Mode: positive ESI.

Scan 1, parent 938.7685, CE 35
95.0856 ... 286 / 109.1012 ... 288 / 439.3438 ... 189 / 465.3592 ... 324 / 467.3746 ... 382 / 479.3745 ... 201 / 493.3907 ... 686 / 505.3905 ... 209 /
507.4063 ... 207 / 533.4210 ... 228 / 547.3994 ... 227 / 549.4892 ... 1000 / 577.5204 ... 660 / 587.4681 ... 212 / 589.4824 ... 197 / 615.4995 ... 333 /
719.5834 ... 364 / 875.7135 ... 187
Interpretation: By mass alone: 109.1012 C8H13+, 95.0856 C7H11+. The spectrum may be mixed. RT 9.5 min.

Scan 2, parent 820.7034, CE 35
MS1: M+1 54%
108.0161 ... 169 / 109.1012 ... 196 (C8H13+) / 118.9794 ... 178 / 124.9848 ... 191 / 129.1233 ... 203 / 147.1167 ... 221 (C11H15+) / 150.8240 ... 221 / 297.9397 ... 252 /
339.2895 ... 418 (C21H39O3+) / 429.3759 ... 286 / 503.4112 ... 975 (C32H55O4+) / 521.1178 ... 302 / 521.4161 ... 398 / 603.5342 ... 1000 (C39H71O4+) / 785.6656 ... 629 (C50H89O6+ (H2O + NH3 lost)) / 819.0742 ... 286
Interpretation: Tentative composition C50H94NO7+. RT 9.6 min.

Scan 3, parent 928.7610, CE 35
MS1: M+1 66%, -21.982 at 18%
95.0855 ... 372 (C7H11+) / 105.0698 ... 171 (C8H9+) / 107.0854 ... 188 (C8H11+) / 109.1011 ... 238 (C8H13+) / 121.1012 ... 218 (C9H13+) / 133.1011 ... 210 / 147.1169 ... 173 (C11H15+) / 261.2218 ... 248 (C18H29O+) /
277.2166 ... 304 (C18H29O2+) / 293.2116 ... 266 (C18H29O3+) / 337.2743 ... 214 (C21H37O3+) / 597.4891 ... 558 (C39H65O4+) / 599.5050 ... 1000 (C39H67O4+) / 601.5217 ... 147 (C39H69O4+) / 613.4840 ... 918 (C39H65O5+) / 629.4787 ... 196 (C39H65O6+) /
631.4951 ... 171 (C39H67O6+) / 877.7296 ... 553
Interpretation: Ion C57H102NO8+, likely [M+NH4]+ of C57H98O8; structure open. Class: Glycerolipids. Confidence 0.86. RT 9.6 min.

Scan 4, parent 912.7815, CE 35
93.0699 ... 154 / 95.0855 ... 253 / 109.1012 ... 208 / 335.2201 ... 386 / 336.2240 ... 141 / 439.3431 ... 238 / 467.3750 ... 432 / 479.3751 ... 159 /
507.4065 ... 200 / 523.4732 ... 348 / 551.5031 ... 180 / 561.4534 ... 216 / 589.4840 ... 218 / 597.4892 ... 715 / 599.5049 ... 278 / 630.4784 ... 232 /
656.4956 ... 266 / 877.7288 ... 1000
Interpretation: By mass alone: 109.1012 C8H13+, 95.0855 C7H11+, 93.0699 C7H9+. RT 9.6 min.

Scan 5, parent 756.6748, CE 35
85.1012 ... 73 (C6H13+) / 87.0441 ... 52 (C4H7O2+) / 89.0597 ... 260 / 95.0855 ... 97 (C7H11+) / 97.1012 ... 118 (C7H13+) / 123.1168 ... 46 (C9H15+) / 133.0859 ... 173 / 177.1125 ... 110 /
221.1386 ... 50 / 267.2686 ... 49 (C18H35O+) / 313.2741 ... 349 (C19H37O3+) / 341.3061 ... 337 (C21H41O3+) / 369.3541 ... 53 / 455.3745 ... 422 (C27H51O5+) / 483.4059 ... 412 (C29H55O5+) / 579.5358 ... 1000 (C37H71O4+ (C8H19NO3 lost)) /
607.7752 ... 47 / 721.6353 ... 349 (C45H85O6+ (H2O + NH3 lost))
Interpretation: Tentative composition C45H90NO7+. The spectrum may be mixed. RT 9.6 min.

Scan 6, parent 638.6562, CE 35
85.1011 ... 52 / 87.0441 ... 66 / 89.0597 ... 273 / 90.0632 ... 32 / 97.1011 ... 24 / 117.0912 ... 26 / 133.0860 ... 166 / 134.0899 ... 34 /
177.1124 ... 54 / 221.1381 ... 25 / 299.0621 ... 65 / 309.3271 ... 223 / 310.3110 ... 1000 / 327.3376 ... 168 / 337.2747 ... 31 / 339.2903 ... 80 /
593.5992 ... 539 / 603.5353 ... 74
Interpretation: Precursor loses C2H7N to 593.5992. By mass alone: 89.0597 C4H9O2+, 87.0441 C4H7O2+, 85.1011 C6H13+. Possible markers: 89.0597 (polyethylene glycol unit). The spectrum may be mixed. RT 9.6 min.

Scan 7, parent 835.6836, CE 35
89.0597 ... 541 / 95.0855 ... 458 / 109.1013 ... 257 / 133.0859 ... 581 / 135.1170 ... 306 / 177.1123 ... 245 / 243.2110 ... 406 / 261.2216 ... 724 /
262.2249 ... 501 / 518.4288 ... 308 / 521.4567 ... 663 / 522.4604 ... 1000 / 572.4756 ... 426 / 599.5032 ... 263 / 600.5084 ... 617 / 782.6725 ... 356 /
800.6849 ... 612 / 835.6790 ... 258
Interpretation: By mass alone: 135.1170 C10H15+, 109.1013 C8H13+, 95.0855 C7H11+, 89.0597 C4H9O2+. Possible markers: 89.0597 (polyethylene glycol unit). RT 9.6 min.

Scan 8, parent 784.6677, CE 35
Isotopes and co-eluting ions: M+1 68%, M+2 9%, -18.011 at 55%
95.0856 ... 98 (C7H11+) / 97.1013 ... 137 (C7H13+) / 107.0857 ... 51 (C8H11+) / 109.1013 ... 63 (C8H13+) / 123.1170 ... 39 / 125.0962 ... 199 (C8H13O+) / 171.1019 ... 46 (C9H15O3+) / 189.1126 ... 206 (C9H17O4+) /
227.1282 ... 1000 (C12H19O4+) / 239.2376 ... 38 / 313.2737 ... 54 (C19H37O3+) / 341.3058 ... 55 (C21H41O3+) / 483.3692 ... 947 (C28H51O6+) / 511.4002 ... 961 (C30H55O6+) / 579.5356 ... 779 (C37H71O4+) / 605.5515 ... 47 (C39H73O4+ (C7H17NO4 lost)) /
607.5586 ... 35 / 749.6299 ... 430 (C46H85O7+ (H2O + NH3 lost))
Interpretation: Tentative composition C46H90NO8+. RT 9.6 min.

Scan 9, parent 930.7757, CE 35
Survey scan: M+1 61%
95.0855 ... 296 (C7H11+) / 107.0855 ... 150 (C8H11+) / 109.1012 ... 186 (C8H13+) / 119.0856 ... 122 (C9H11+) / 121.1012 ... 165 (C9H13+) / 135.1169 ... 154 (C10H15+) / 151.1119 ... 120 (C10H15O+) / 277.2166 ... 447 (C18H29O2+) /
491.3745 ... 135 (C30H51O5+) / 531.4050 ... 161 (C33H55O5+) / 533.4204 ... 115 (C33H57O5+) / 573.4890 ... 530 (C37H65O4+) / 587.4688 ... 242 (C37H63O5+) / 601.5197 ... 724 (C39H69O4+) / 613.4840 ... 1000 (C39H65O5+) / 615.4980 ... 441 (C39H67O5+) /
631.4941 ... 180 (C39H67O6+) / 895.7385 ... 281 (C57H99O7+ (H2O + NH3 lost))
Interpretation: Tentative composition C57H104NO8+. RT 9.6 min.

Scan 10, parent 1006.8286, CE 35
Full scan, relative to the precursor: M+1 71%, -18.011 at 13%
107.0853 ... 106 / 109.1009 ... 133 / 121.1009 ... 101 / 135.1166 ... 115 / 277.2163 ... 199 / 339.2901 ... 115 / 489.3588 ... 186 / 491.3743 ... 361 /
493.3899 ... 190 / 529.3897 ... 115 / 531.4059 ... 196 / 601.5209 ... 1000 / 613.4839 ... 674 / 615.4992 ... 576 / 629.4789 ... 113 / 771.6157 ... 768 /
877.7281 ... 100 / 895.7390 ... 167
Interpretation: By mass alone: 135.1166 C10H15+, 121.1009 C9H13+, 109.1009 C8H13+, 107.0853 C8H11+. RT 9.5 min.

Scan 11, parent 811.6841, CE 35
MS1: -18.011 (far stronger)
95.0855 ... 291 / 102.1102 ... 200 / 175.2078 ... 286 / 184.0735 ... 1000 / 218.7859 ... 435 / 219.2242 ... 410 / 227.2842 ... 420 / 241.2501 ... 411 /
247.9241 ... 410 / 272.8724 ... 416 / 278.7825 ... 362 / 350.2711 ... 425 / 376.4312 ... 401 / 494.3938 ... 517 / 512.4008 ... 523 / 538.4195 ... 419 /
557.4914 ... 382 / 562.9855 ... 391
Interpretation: By mass alone: 95.0855 C7H11+. RT 9.6 min.

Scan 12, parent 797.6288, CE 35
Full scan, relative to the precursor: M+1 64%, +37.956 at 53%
95.0854 ... 10 (C7H11+) / 97.1012 ... 8 (C7H13+) / 109.1012 ... 16 (C8H13+) / 195.0993 ... 28 (C9H16NaO3+) / 213.1126 ... 14 (C11H17O4+) / 227.1277 ... 9 (C12H19O4+) / 265.2528 ... 8 (C18H33O+) / 493.3898 ... 21 (C30H53O5+) /
495.3707 ... 11 / 496.3720 ... 14 / 497.3877 ... 7 / 498.3872 ... 22 / 515.3720 ... 88 / 603.5357 ... 18 (C39H71O4+ (C9H15NaO3 lost)) / 606.5547 ... 18 / 625.5177 ... 18 /
762.6347 ... 15 / 797.6283 ... 1000 (C48H86NaO7+ (precursor))
Interpretation: Tentative composition C48H86NaO7+. RT 9.5 min.

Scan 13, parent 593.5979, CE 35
80.0549 ... 39 / 85.1012 ... 55 (C6H13+) / 87.0442 ... 95 (C4H7O2+) / 89.0597 ... 390 / 130.0230 ... 36 / 133.0860 ... 250 / 133.9622 ... 32 / 137.0347 ... 35 /
177.1124 ... 118 / 221.1387 ... 83 / 296.9507 ... 34 / 309.3270 ... 179 (C20H41N2+) / 310.3110 ... 1000 (C20H40NO+) / 327.3375 ... 188 (C20H43N2O+) / 459.8237 ... 36 / 593.6002 ... 177 (C38H77N2O2+ (precursor))
Interpretation: [M+H]+ of C38H76N2O2; a weak lead is CCCCCCCCCCCCCCCCCC(=O)NCCNC(=O)CCCCCCCCCCCCCCCCC or something close to it. Class: Fatty Acyls. Confidence 0.64. The spectrum may be mixed. RT 9.6 min.
Possible structures for C38H76N2O2 [M+H]+ (probability): CCCCCCCCCCCCCCCCCC(=O)NCCNC(=O)CCCCCCCCCCCCCCCCC: 64%; none of these: 36%

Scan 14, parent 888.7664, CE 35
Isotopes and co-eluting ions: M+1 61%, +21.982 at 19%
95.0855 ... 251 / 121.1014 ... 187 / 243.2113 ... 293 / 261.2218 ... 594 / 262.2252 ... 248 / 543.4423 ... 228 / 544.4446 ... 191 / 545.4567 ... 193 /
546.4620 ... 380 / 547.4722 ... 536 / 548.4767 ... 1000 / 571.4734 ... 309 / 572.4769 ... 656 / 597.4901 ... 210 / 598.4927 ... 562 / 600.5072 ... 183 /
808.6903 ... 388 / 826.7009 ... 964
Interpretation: Tentative composition C55H102NO7+. RT 9.6 min.

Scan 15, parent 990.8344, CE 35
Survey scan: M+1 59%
107.0855 ... 92 (C8H11+) / 109.1012 ... 205 (C8H13+) / 121.1013 ... 106 (C9H13+) / 135.1169 ... 83 (C10H15+) / 277.2167 ... 136 (C18H29O2+) / 339.2907 ... 96 (C21H39O3+) / 489.3594 ... 104 (C30H49O5+) / 491.3742 ... 708 (C30H51O5+) /
493.3900 ... 485 (C30H53O5+) / 531.4053 ... 339 / 533.4207 ... 242 / 601.5201 ... 1000 (C39H69O4+) / 613.4835 ... 441 / 615.4993 ... 318 (C39H67O5+) / 771.6140 ... 364 / 773.6290 ... 87 (C48H85O7+) /
877.7271 ... 79 (C57H97O6+ (C3H15NO3 lost)) / 895.7412 ... 76 (C57H99O7+ (C3H13NO2 lost))
Interpretation: Tentative composition C60H112NO9+. A better scan would help confirm this. Confidence 0.75. RT 9.6 min.

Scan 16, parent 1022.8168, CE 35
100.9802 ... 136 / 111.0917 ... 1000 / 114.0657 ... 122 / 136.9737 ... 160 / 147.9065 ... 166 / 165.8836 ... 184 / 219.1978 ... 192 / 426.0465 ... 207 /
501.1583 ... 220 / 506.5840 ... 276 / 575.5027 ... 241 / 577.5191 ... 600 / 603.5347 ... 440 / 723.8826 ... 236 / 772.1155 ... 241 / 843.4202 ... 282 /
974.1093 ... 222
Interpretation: Tentative composition C67H108NO6+. A better scan would help confirm this. Some main peaks are unassigned, so the spectrum may be mixed. RT 9.6 min.

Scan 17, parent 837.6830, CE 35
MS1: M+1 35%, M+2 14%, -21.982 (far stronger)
93.0744 ... 12 / 93.0779 ... 14 / 95.0855 ... 9 / 107.0855 ... 9 / 146.9819 ... 117 (C2H5NaO4P+) / 227.1281 ... 14 / 392.3900 ... 30 / 510.3905 ... 16 /
537.4126 ... 9 / 538.4205 ... 19 / 614.6238 ... 35 / 632.5759 ... 10 / 632.6338 ... 12 / 654.6172 ... 709 / 778.6097 ... 837 (C44H86NNaO6P+ (C3H9N lost)) / 778.6946 ... 14 /
802.6664 ... 12 / 837.6818 ... 1000 (C47H95N2NaO6P+ (precursor))
Interpretation: Probably SM 42:1;O2, C47H95N2O6P, as [M+Na]+. Confidence 0.82. RT 9.6 min.

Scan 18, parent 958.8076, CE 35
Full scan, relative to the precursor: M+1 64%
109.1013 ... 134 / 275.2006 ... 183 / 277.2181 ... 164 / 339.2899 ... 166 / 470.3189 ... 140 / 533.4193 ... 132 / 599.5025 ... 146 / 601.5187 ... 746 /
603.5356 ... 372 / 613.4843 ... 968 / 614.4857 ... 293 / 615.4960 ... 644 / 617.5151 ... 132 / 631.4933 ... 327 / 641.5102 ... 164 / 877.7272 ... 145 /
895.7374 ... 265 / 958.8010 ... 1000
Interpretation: By mass alone: 109.1013 C8H13+. RT 9.6 min.

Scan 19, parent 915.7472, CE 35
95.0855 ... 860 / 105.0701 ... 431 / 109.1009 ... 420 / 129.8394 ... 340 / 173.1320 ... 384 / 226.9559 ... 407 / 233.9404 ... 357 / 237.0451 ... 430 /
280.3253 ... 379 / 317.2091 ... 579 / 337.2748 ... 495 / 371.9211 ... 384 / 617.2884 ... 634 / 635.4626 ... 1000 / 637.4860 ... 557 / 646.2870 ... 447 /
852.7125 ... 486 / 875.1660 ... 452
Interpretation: Tentative composition C60H99O6+. RT 9.5 min.

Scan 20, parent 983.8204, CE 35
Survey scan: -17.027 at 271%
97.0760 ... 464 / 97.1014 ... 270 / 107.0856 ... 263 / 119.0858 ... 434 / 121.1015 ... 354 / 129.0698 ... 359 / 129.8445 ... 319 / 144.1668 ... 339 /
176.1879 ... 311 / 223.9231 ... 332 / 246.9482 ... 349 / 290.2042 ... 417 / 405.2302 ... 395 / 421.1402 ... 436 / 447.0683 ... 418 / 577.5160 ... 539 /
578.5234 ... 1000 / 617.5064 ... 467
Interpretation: By mass alone: 129.0698 C10H9+, 121.1015 C9H13+, 119.0858 C9H11+, 107.0856 C8H11+, 97.1014 C7H13+, 97.0760 C5H9N2+. RT 9.5 min.

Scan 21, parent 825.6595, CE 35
93.0699 ... 313 (C7H9+) / 95.0855 ... 826 (C7H11+) / 107.0856 ... 398 (C8H11+) / 121.1012 ... 306 (C9H13+) / 135.1170 ... 316 (C10H15+) / 149.1328 ... 275 (C11H17+) / 261.2221 ... 340 (C18H29O+) / 495.4439 ... 734 /
496.4458 ... 1000 / 515.4484 ... 352 / 524.4039 ... 766 / 525.4180 ... 398 / 526.4181 ... 360 / 543.4043 ... 430 / 571.4743 ... 728 (C37H63O4+) / 590.4893 ... 353 /
603.5374 ... 315 (C39H71O4+) / 790.6651 ... 345
Interpretation: Tentative composition C50H90NaO7+. Another ion of the same compound would help confirm this. Confidence 0.76. RT 9.6 min.

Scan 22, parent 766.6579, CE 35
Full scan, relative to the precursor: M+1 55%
93.0697 ... 15 / 95.0853 ... 71 (C7H11+) / 97.1010 ... 23 / 107.0853 ... 17 / 109.1010 ... 229 (C8H13+) / 121.1010 ... 33 / 135.1167 ... 37 / 155.1067 ... 28 /
173.1172 ... 72 (C9H17O3+) / 239.2368 ... 18 / 247.2424 ... 15 / 265.2527 ... 45 (C18H33O+) / 313.2747 ... 16 / 465.3589 ... 27 / 467.3745 ... 630 (C28H51O5+) / 493.3903 ... 1000 (C30H53O5+) /
495.4062 ... 18 / 577.5203 ... 579 (C37H69O4+ (C9H19NO3 lost))
Interpretation: Tentative composition C46H88NO7+. RT 9.5 min.

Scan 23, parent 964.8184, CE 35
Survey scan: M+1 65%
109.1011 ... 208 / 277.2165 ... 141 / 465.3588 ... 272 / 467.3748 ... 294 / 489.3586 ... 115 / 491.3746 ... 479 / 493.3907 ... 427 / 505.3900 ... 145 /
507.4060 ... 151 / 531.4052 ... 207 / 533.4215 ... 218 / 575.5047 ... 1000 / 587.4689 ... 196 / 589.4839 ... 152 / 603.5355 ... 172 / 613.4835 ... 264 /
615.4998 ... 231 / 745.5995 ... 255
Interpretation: By mass alone: 109.1011 C8H13+. RT 9.6 min.

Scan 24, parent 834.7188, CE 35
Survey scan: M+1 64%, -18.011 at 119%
93.0701 ... 127 (C7H9+) / 95.0857 ... 212 (C7H11+) / 109.1014 ... 148 (C8H13+) / 121.1015 ... 152 (C9H13+) / 135.1171 ... 148 (C10H15+) / 149.1329 ... 130 (C11H17+) / 243.2114 ... 265 (C18H27+) / 261.2220 ... 758 (C18H29O+) /
317.2483 ... 207 (C21H33O2+) / 493.3906 ... 164 (C30H53O5+) / 517.4264 ... 396 (C33H57O4+) / 521.4576 ... 1000 (C33H61O4+) / 543.4421 ... 202 / 545.4576 ... 322 (C35H61O4+) / 571.4731 ... 254 / 599.5046 ... 543 /
781.6711 ... 195 (C51H89O5+ (2 H2O + NH3 lost)) / 799.6804 ... 438 (C51H91O6+ (H2O + NH3 lost))
Interpretation: Tentative composition C51H96NO7+. RT 9.6 min.

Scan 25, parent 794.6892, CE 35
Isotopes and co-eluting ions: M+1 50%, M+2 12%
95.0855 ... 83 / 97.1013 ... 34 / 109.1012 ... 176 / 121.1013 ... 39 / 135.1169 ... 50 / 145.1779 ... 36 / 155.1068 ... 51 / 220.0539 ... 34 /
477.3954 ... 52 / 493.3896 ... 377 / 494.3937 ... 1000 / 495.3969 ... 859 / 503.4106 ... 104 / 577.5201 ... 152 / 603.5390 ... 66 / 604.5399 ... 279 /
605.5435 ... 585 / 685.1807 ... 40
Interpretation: Tentative composition C48H92NO7+. RT 9.5 min.

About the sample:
Species: Homo sapiens
MS platform: Obitrap ID-X Tribrid
Sample: material: tibial bone; clinical group: deceased body donor; method: reversed-phase C18, positive ESI, lipidomics; decomposition stage: Fresh; time: 2-10 days (fresh, pre-placement)
Project: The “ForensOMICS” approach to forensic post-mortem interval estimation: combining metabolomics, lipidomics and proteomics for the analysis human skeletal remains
